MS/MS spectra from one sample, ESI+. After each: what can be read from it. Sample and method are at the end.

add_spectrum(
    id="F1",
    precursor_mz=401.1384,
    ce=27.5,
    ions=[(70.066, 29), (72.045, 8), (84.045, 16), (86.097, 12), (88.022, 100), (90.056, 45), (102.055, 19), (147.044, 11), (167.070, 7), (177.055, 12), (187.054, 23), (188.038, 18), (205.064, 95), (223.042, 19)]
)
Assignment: Fragments with one fitting formula: 102.055 C4H8NO2+, 90.056 C3H8NO2+. No formula scored well. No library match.

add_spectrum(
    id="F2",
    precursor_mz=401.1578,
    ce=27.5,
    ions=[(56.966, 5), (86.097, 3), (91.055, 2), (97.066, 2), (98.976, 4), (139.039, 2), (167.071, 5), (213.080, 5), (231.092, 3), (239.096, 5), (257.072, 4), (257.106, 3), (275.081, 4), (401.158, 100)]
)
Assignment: Fragments with one fitting formula: 167.071 C9H11O3+, 139.039 C7H7O3+, 91.055 C7H7+. Commonly read as 91.055 (benzyl or tropylium), though other structures fit. No formula scored well. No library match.

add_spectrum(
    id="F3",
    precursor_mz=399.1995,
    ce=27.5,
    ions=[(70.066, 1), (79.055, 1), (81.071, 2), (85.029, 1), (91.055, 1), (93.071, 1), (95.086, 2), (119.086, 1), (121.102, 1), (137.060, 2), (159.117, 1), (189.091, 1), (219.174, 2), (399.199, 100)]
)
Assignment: Fragments with one fitting formula: 159.117 C12H15+, 121.102 C9H13+, 119.086 C9H11+, 95.086 C7H11+, 91.055 C7H7+, 85.029 C4H5O2+. Commonly read as 91.055 (benzyl or tropylium), though other structures fit. No formula scored well. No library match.

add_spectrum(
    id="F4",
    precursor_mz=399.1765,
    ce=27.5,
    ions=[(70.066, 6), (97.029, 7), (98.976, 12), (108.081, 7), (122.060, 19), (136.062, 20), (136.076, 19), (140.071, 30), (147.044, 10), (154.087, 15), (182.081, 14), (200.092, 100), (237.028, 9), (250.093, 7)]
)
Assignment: The ion at 200.092 would be the monomer if this is a proton-bound dimer. Fragments with one fitting formula: 154.087 C8H12NO2+, 140.071 C7H10NO2+, 136.076 C8H10NO+, 136.062 C5H6N5+, 122.060 C7H8NO+, 108.081 C7H10N+. Commonly read as 136.076 (tyrosine immonium), 136.062 (protonated adenine), though other structures fit. No formula scored well. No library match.

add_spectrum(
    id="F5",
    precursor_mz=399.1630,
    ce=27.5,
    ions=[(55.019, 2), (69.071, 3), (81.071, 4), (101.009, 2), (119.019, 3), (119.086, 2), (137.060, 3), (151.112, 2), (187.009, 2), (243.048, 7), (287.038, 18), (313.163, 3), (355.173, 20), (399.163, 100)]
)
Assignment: C17H28NaO9+; most likely C17H28O9 as [M+Na]+. No structure assigned. Confidence 0.72.
Assigned peaks: 55.019 C3H3O+; 69.071 C5H9+; 81.071 C6H9+; 119.086 C9H11+; 137.060 C8H9O2+; 151.112 C10H15O+; 187.009 C3H7O9+; 243.048 C8H12NaO7+ (loss of C9H16O2); 287.038 C9H12NaO9+ (loss of C8H16); 313.163 C14H26NaO6+ (loss of C3H2O3); 355.173 C16H28NaO7+ (loss of CO2); 399.163 C17H28NaO9+ (precursor)
Chance of each structure for C17H28O9 [M+Na]+: CCCCCCCCOC1=C(O)C(=O)OC1(C(=O)C(O)CO)C(O)CO, p=0.07; C=CC(CCCCC)OC1OC(COC(=O)CC(=O)O)C(O)C(O)C1O (in silico), p=0.07; CCCCCCCCOC1=C(OC(=O)C(O)CO)C(C(O)CO)OC1=O, p=0.04; not listed, p=0.82

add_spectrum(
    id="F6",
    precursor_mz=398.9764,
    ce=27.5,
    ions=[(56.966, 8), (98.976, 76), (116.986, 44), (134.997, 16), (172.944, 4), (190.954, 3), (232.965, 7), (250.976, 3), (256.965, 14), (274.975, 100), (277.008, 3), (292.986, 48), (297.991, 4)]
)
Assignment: Likely inorganic or metal-containing ion. Confidence 0.80.

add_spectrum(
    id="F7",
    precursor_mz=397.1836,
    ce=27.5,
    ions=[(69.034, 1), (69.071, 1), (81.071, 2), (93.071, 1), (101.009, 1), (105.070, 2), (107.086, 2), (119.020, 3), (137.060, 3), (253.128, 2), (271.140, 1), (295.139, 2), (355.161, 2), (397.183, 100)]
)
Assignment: Fragments with one fitting formula: 107.086 C8H11+, 105.070 C8H9+. No formula scored well. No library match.

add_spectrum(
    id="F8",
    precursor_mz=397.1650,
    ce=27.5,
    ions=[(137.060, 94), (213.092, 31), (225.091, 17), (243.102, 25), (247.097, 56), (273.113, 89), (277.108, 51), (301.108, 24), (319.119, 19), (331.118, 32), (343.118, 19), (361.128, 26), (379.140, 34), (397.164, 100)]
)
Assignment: Losses from the precursor: C6H6 to 319.119. Tentative formulas, best first: C23H25O6+ (82% of fragment height). If C23H25O6+: assigned ions: 343.118 C19H19O6+, 331.118 C18H19O6+, 301.108 C17H17O5+, 277.108 C15H17O5+, 273.113 C16H17O4+, 247.097 C14H15O4+, 243.102 C15H15O3+, 225.091 C15H13O2+, 213.092 C14H13O2+, 137.060 C8H9O2+. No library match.

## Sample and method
Species named by the depositors: Rhynchosia volubilis
Acquired on: Q Exactive
Title: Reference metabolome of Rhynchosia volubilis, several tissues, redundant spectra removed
